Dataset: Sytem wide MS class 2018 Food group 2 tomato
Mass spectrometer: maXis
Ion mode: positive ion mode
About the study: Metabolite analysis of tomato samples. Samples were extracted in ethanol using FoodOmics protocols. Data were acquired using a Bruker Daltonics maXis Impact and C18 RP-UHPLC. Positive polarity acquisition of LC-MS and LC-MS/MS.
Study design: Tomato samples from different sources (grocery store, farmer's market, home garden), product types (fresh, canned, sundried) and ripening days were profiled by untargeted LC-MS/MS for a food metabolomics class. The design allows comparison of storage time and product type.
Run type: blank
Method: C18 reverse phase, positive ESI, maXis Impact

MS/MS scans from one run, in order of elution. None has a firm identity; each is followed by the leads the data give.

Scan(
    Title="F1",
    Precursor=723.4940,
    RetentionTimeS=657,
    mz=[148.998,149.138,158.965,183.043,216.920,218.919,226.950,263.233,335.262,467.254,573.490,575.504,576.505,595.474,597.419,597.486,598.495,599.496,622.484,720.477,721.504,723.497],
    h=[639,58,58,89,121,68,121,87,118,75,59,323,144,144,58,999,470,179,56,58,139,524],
    ann=["C2H7NaO4P+","","","","","","","","","C23H41NaO6P+","","","","","","","C37H67NaO4+•","","","","","C39H73NaO8P+ precursor"]
)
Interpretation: [M+Na]+ of C39H73O8P; a weak lead is CCCCCC=CCC=CCCCCCCCC(=O)OCC(COP(=O)(O)OCC)OC(=O)CCCCCCCCCCCCCCC or something close to it. Class: Glycerophospholipids.
Structure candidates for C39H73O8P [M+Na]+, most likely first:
- 1-palmitoyl-2-linoleoyl-glycero-3-phosphoethanol, CCCCCC=CCC=CCCCCCCCC(=O)OC(COC(=O)CCCCCCCCCCCCCCC)COP(=O)(O)OCC 0.30
- CCCCCC=CCC=CCCCCCCCC(=O)OCC(COP(=O)(O)OCC)OC(=O)CCCCCCCCCCCCCCC 0.20
- CCCCCC=CCC=CCCCCCCCC(=O)OC(COC(=O)C(C)CCCCCCCCCCCCC)COP(=O)(O)OCC 0.04
- none of these 0.46

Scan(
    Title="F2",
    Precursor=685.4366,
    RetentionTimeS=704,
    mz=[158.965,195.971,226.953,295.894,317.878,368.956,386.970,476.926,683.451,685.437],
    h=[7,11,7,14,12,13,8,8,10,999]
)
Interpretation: Ion formula C42H63NaO4P+; adduct and structure open. This ion alone may not settle the call.

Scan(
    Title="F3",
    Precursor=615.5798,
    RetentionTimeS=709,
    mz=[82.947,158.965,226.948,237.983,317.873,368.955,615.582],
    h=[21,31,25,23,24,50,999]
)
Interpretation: Ion formula C38H76N2NaO2+; adduct and structure open. This ion alone may not settle the call.

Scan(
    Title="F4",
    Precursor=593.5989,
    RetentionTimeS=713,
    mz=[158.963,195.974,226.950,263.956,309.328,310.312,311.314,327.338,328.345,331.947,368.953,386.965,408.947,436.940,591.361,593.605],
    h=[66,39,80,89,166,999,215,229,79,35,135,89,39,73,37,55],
    ann=["","","","","C20H41N2+","C20H40NO+","","C20H43N2O+","","","","","","","","C38H77N2O2+ precursor"]
)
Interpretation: Likely CCCCCCCCCCCCCCCCCC(=O)NCCNC(=O)CCCCCCCCCCCCCCCCC or a close isomer (C38H76N2O2, [M+H]+). Class: Fatty Acyls.
Structure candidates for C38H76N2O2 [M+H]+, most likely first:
- CCCCCCCCCCCCCCCCCC(=O)NCCNC(=O)CCCCCCCCCCCCCCCCC 0.74
- none of these 0.26

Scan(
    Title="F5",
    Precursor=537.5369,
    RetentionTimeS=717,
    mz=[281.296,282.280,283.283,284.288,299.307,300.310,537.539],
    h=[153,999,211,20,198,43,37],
    ann=["C18H37N2+","C18H36NO+","","","C18H39N2O+","","C34H69N2O2+ precursor"]
)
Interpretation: [M+H]+ of C34H68N2O2; a weak lead is N-[2-(hexadecanoylamino)ethyl]hexadecanamide, CCCCCCCCCCCCCCCC(=O)NCCNC(=O)CCCCCCCCCCCCCCC or something close to it. Class: Fatty Acyls.
Structure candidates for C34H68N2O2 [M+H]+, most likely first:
- N-[2-(hexadecanoylamino)ethyl]hexadecanamide, CCCCCCCCCCCCCCCC(=O)NCCNC(=O)CCCCCCCCCCCCCCC 0.68
- none of these 0.32

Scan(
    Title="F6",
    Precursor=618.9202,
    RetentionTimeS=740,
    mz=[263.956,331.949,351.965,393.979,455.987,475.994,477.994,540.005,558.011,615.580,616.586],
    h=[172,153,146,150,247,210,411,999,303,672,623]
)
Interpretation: Likely inorganic or metal-containing ion. A better scan would help confirm this.

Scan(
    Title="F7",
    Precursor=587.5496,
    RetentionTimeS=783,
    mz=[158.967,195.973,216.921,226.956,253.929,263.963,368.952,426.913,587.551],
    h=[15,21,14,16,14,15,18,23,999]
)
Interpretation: Ion formula C36H72N2NaO2+; adduct and structure open. This ion alone may not settle the call.

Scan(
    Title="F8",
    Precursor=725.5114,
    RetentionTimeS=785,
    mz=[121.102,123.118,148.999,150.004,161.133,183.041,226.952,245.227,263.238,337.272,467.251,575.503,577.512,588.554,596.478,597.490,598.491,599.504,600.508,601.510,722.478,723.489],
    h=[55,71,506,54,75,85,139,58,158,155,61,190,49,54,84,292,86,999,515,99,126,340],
    ann=["C9H13+","C9H15+","C4H6O4P+","","C12H17+","C5H12O5P+","","C18H29+","C18H31O+","C21H37O3+","","C37H67O4+","","","","","","C39H67O4+","","","",""]
)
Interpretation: Ion C41H74O8P+, likely [M+H]+ of C41H73O8P; structure open. Class: Glycerophospholipids.
Structure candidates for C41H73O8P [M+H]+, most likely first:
- CCCCCC=CCC=CCCCCCCCC(=O)OCC(COP(=O)(O)OCC)OC(=O)CCCCCCCC=CCC=CCCCCC 0.30
- CCC=CCC=CCC=CCCCCCCCCCC(=O)OC(COC(=O)CCCCCCCC=CCCCCCC)COP(=O)(O)OCC 0.07
- CCCCC=CCC=CCCCCCCCC(=O)OCC(COP(=O)(O)OCC)OC(=O)CCCCCCCC=CCC=CCCCCCC 0.03
- none of these 0.60

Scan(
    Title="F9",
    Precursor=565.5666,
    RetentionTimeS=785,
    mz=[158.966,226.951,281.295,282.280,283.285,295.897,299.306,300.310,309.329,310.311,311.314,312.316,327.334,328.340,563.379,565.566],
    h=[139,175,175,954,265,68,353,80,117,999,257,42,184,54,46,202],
    ann=["","","C18H37N2+","C18H36NO+","","","C18H39N2O+","","","C20H40NO+","","","","","","C36H73N2O2+ precursor"]
)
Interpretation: Best ion formula, uncertain: C36H73N2O2+. This spectrum alone may not be enough to confirm it.
Structure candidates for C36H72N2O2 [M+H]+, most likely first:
- N-[2-(hexadecanoylamino)ethyl]octadecanamide, CCCCCCCCCCCCCCCCCC(=O)NCCNC(=O)CCCCCCCCCCCCCCC 0.11
- CCCCCCCCCCCCCCCC(=O)NCCN(CC)C(=O)CCCCCCCCCCCCCCC (in silico) 0.05
- none of these 0.84

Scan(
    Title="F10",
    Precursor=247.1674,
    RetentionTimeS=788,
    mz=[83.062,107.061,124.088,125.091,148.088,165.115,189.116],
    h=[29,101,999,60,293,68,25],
    ann=["","C6H7N2+","C6H10N3+","","C8H10N3+","",""]
)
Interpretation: Best ion formula, uncertain: C12H19N6+.

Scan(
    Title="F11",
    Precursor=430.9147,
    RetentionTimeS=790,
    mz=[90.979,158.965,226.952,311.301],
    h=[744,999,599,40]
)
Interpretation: Probably not a sample metabolite as such: salt cluster ion, C6H6O12Na7+.

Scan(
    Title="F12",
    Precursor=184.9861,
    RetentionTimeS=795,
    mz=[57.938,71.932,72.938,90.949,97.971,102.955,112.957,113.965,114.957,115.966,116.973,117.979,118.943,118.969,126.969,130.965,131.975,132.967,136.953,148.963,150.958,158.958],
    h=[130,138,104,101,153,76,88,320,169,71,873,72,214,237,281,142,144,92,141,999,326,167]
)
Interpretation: Likely inorganic or metal-containing ion.

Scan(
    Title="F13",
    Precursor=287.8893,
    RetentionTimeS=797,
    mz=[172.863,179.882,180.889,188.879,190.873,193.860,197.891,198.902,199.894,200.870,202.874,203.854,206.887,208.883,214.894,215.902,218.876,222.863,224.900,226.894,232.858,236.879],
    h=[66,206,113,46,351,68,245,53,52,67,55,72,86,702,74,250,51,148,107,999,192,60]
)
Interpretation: Likely inorganic or metal-containing ion.
